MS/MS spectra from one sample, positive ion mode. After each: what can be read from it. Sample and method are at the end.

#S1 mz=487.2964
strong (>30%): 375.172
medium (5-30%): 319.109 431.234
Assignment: Neutral losses: C4H8 to 431.234. Tentatively CC(C)(C)c1cc2c(c(C(C)(C)C)c1)OP(=O)(O)Oc1c(cc(C(C)(C)C)cc1C(C)(C)C)C2 (C29H43O4P, [M+H]+). Likely class: Organic phosphoric acids and derivatives. Estimated probability 0.54. It comes off at 5.3 min.
Ranked candidates for C29H43O4P [M+H]+: CC(C)(C)c1cc2c(c(C(C)(C)C)c1)OP(=O)(O)Oc1c(cc(C(C)(C)C)cc1C(C)(C)C)C2 54%; CC(C)(C)c1ccc2c(C(C)(C)C)c1Cc1c(C(C)(C)C)ccc(c1C(C)(C)C)OP(=O)(O)O2 4%; COP1(=O)Oc2c(cc(C(C)(C)C)cc2C(C)(C)C)-c2cc(C(C)(C)C)cc(C(C)(C)C)c2O1 4%; CC(C)(C)c1cc2c(c(C(C)(C)C)c1)Cc1c(cc(C(C)(C)C)cc1C(C)(C)C)OP(=O)(O)O2 4%; other 34%

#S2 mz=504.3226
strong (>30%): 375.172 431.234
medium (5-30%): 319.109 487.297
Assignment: Neutral losses: NH3 to 487.297. Tentative composition C29H47NO4P+. Estimated probability 0.59. It comes off at 5.3 min.
Ranked candidates for C29H43O4P [M+NH4]+: CC(C)(C)c1cc2c(c(C(C)(C)C)c1)OP(=O)(O)Oc1c(cc(C(C)(C)C)cc1C(C)(C)C)C2 47%; other 53%

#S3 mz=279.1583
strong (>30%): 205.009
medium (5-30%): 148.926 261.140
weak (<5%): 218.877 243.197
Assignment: Tentative composition C16H23O4+. Some main peaks are unassigned, so the spectrum may be mixed. It comes off at 5.4 min.

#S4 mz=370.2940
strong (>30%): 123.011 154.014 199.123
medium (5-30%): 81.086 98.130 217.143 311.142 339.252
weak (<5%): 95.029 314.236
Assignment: Neutral losses: CH5N to 339.252. Low-mass fragments fit 154.014 C6H4NO4+. No formula scored well. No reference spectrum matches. It comes off at 5.8 min.

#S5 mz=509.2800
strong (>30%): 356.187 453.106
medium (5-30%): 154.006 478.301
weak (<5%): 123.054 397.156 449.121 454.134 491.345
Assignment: Tentative composition C29H43NaO4P+. This ion alone may not settle the call. It comes off at 5.8 min.

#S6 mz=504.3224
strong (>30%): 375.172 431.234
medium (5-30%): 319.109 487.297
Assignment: Neutral losses: NH3 to 487.297. Tentative composition C29H47NO4P+. Estimated probability 0.59. It comes off at 5.9 min.
Ranked candidates for C29H43O4P [M+NH4]+: CC(C)(C)c1cc2c(c(C(C)(C)C)c1)OP(=O)(O)Oc1c(cc(C(C)(C)C)cc1C(C)(C)C)C2 47%; other 53%

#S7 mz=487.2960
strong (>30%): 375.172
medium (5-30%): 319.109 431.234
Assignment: Neutral losses: C4H8 to 431.234. Tentatively CC(C)(C)c1cc2c(c(C(C)(C)C)c1)OP(=O)(O)Oc1c(cc(C(C)(C)C)cc1C(C)(C)C)C2 (C29H43O4P, [M+H]+). Likely class: Organic phosphoric acids and derivatives. Estimated probability 0.54. It comes off at 5.9 min.
Ranked candidates for C29H43O4P [M+H]+: CC(C)(C)c1cc2c(c(C(C)(C)C)c1)OP(=O)(O)Oc1c(cc(C(C)(C)C)cc1C(C)(C)C)C2 54%; CC(C)(C)c1ccc2c(C(C)(C)C)c1Cc1c(C(C)(C)C)ccc(c1C(C)(C)C)OP(=O)(O)O2 4%; COP1(=O)Oc2c(cc(C(C)(C)C)cc2C(C)(C)C)-c2cc(C(C)(C)C)cc(C(C)(C)C)c2O1 4%; CC(C)(C)c1cc2c(c(C(C)(C)C)c1)Cc1c(cc(C(C)(C)C)cc1C(C)(C)C)OP(=O)(O)O2 4%; other 34%

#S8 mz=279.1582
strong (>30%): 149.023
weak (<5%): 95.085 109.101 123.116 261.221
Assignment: Tentatively Dibutyl phthalate, CCCCOC(=O)c1ccccc1C(=O)OCCCC or a related isomer (C16H22O4, [M+H]+). Likely class: Benzene and substituted derivatives. Estimated probability 0.52. It comes off at 6.1 min.
Ranked candidates for C16H22O4 [M+H]+: Dibutyl phthalate, CCCCOC(=O)c1ccccc1C(=O)OCCCC 52%; Diisobutyl phthalate, CC(C)COC(=O)c1ccccc1C(=O)OCC(C)C 7%; MEHP, CCCCC(CC)COC(=O)c1ccccc1C(=O)O 5%; other 36%

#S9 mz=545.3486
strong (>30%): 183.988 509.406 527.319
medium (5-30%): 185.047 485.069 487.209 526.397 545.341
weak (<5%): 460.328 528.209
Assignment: Tentative composition C31H50N2O4P+. This ion alone may not settle the call. Some main peaks are unassigned, so the spectrum may be mixed. It comes off at 6.3 min.

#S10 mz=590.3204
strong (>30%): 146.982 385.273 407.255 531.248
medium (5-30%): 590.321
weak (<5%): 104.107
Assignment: Neutral losses: C3H9N to 531.248. Likely the lipid LPC 22:6 (C30H50NO7P, [M+Na]+). Estimated probability 0.76. It comes off at 6.3 min.

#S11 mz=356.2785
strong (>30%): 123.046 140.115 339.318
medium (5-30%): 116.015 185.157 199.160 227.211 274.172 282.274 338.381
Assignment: Composition C20H38NO4+; not identified further. This scan alone may not settle the call. Some main peaks are unassigned, so the spectrum may be mixed. It comes off at 6.4 min.

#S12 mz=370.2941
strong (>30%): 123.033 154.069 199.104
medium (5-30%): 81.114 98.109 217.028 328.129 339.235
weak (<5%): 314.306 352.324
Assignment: Tentative composition C21H40NO4+. This scan alone may not settle the call. It comes off at 6.5 min.

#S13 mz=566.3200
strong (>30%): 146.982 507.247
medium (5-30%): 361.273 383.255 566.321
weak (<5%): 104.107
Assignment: Neutral losses: C3H9N to 507.247. Likely the lipid LPC 20:4 (C28H50NO7P, [M+Na]+). Estimated probability 0.85. It comes off at 6.5 min.

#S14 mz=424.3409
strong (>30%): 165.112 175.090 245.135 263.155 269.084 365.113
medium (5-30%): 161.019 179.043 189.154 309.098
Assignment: Tentative composition C25H46NO4+. This scan alone may not settle the call. It comes off at 6.5 min.

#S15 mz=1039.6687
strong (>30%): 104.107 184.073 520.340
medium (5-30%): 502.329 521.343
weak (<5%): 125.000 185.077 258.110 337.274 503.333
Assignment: Tentative composition C52H101N2O14P2+. Likely class: Glycerophospholipids. Estimated probability 0.84. It comes off at 6.8 min.

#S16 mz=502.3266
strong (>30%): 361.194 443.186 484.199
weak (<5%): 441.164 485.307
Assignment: Tentative composition C26H49NO6P+. This scan alone may not settle the call. It comes off at 6.8 min.

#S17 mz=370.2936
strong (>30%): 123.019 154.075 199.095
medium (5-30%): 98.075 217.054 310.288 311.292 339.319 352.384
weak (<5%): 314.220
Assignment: Composition C21H40NO4+; not identified further. This scan alone may not settle the call. Some main peaks are unassigned, so the spectrum may be mixed. It comes off at 6.8 min.

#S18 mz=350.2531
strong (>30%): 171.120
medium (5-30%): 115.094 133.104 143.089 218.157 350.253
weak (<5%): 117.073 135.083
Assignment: Formula candidates: C18H40NOS2+ 0.18. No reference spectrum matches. It comes off at 7.0 min.

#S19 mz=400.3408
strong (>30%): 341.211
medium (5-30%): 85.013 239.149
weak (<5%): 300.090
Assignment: Composition C23H46NO4+; not identified further. This scan alone may not settle the call. Some main peaks are unassigned, so the spectrum may be mixed. It comes off at 7.1 min.

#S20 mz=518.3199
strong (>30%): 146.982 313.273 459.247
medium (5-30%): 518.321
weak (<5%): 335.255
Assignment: Neutral losses: C3H9N to 459.247. A weak lead: LPC 16:0, C24H50NO7P, [M+Na]+. Estimated probability 0.64. It comes off at 7.1 min.

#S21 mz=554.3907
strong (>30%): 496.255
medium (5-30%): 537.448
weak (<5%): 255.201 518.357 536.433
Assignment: Tentative composition C26H57N3O7P+. This scan alone may not settle the call. Some main peaks are unassigned, so the spectrum may be mixed. It comes off at 7.2 min.

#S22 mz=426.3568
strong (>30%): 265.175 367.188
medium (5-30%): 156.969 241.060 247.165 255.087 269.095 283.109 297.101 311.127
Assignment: Tentative composition C25H48NO4+. This scan alone may not settle the call. Some main peaks are unassigned, so the spectrum may be mixed. It comes off at 7.3 min.

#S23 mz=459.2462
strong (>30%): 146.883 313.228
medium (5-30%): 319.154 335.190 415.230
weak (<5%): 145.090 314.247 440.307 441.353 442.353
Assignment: Tentative composition C21H41NaO7P+. This scan alone may not settle the call. It comes off at 7.5 min.

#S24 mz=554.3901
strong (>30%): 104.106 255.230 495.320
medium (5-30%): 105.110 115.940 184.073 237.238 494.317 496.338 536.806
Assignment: Tentative composition C26H57N3O7P+. This scan alone may not settle the call. Estimated probability 0.71. It comes off at 7.6 min.

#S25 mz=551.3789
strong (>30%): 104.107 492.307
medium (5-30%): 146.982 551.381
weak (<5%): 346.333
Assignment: Neutral losses: C3H9N to 492.307. Low-mass fragments fit 104.107 C5H14NO+. No formula scored well. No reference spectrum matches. It comes off at 7.6 min.

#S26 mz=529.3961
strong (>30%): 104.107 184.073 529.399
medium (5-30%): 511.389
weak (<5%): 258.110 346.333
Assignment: Neutral losses: H2O to 511.389. Low-mass fragments fit 104.107 C5H14NO+. Formula candidates: C25H58N2O7P+ 0.75; C30H54N2NaO4+ 0.25. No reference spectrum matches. It comes off at 7.6 min.

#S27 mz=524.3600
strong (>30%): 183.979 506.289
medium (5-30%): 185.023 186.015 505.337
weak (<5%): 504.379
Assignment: Composition C26H53NO7P+; not identified further. What was isolated is the M+2 isotope of that ion. It comes off at 7.7 min.

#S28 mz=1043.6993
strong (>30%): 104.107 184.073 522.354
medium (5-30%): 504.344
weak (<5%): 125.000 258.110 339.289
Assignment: Composition C52H105N2O14P2+; not identified further. Likely class: Glycerophospholipids. Estimated probability 0.99. It comes off at 7.7 min.

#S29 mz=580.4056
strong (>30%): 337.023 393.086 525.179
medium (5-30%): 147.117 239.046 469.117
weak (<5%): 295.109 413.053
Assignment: Tentative composition C28H59N3O7P+. This scan alone may not settle the call. Some main peaks are unassigned, so the spectrum may be mixed. It comes off at 7.7 min.

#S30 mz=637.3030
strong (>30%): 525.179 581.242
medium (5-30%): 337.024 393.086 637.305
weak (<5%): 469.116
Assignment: Neutral losses: C4H8 to 581.242. Formula candidates: C29H49O15+ 0.73. The first would be C29H48O15 as [M+H]+. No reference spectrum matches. It comes off at 7.7 min.

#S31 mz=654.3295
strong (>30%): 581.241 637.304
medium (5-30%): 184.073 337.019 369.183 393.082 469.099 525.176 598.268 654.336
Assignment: Neutral losses: NH3 to 637.304, C4H8 to 598.268. Tentative composition C33H54NO8P2+. Estimated probability 0.58. It comes off at 7.7 min.
Ranked candidates for C33H50O8P2 [M+NH4]+: CC(C)(C)c1ccc(OP2(=O)OCC3(CO2)COP(=O)(Oc2ccc(C(C)(C)C)cc2C(C)(C)C)OC3)c(C(C)(C)C)c1 33%; other 67%

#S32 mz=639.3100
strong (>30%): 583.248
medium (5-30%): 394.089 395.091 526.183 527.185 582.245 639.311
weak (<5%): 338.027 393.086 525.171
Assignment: Neutral losses: C4H8 to 583.248. Formula candidates: C34H48NaO10+ 0.12. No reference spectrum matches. It comes off at 7.8 min.

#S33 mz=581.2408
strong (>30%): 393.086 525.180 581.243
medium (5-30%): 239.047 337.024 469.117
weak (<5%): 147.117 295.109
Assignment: Neutral losses: C4H8 to 525.180. Low-mass fragments fit 147.117 C11H15+. Formula candidates: C29H43O8P2+ 0.17. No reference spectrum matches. It comes off at 7.8 min.

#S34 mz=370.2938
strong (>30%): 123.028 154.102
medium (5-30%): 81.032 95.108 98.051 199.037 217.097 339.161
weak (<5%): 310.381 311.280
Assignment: Tentative composition C21H40NO4+. Some main peaks are unassigned, so the spectrum may be mixed. It comes off at 8.0 min.

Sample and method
Organism or sample type: Homo sapiens
Mass spectrometer: LTQ Velos ETD
Clinical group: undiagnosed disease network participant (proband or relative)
Material: blood plasma
Method: LC-MS/MS lipidomics, positive mode
Title: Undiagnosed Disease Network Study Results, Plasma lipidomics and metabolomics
